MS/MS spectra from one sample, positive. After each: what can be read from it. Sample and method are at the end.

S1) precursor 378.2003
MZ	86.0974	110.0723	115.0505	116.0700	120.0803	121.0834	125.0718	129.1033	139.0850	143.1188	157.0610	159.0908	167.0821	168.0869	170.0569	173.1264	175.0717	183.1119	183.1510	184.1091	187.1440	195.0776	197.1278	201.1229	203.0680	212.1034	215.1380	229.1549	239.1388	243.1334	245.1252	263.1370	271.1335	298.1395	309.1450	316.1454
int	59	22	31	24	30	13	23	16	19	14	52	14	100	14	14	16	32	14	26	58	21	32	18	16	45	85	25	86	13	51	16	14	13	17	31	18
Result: Probably not a sample metabolite as such: magnesium adduct ion, MgC18H30N2O5+. Estimated probability 0.60. RT = 3.4 min

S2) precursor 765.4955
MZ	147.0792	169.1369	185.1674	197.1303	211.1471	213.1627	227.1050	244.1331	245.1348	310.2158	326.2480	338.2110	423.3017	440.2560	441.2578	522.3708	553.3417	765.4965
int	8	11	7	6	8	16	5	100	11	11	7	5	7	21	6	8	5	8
ion	-	-	-	-	C16H19+	C16H21+	-	-	-	-	-	-	-	-	-	-	-	C37H65N8O9+ precursor
Result: Best ion formula, uncertain: C37H65N8O9+. This scan alone may not settle the call. Estimated probability 0.55. RT = 3.7 min

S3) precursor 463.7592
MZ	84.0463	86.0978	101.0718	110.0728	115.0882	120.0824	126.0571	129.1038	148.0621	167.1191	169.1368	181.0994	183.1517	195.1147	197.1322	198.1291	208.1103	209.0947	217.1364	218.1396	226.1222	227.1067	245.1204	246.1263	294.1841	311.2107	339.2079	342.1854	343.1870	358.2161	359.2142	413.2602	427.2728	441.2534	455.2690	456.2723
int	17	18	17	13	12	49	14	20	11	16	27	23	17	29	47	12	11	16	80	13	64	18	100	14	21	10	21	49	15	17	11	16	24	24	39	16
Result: Fragments with one fitting formula: 115.0882 C5H11N2O+, 101.0718 C4H9N2O+, 86.0978 C5H12N+, 84.0463 C4H6NO+. RT = 3.7 min

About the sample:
Source given for the study: environmental samples
MS platform: maXis
Preparation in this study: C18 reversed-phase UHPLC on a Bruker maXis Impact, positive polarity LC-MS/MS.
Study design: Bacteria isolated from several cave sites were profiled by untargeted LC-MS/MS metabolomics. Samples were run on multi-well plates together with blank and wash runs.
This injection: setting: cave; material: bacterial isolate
Dataset: Cave Bacteria Metabolic Profiling
Accession: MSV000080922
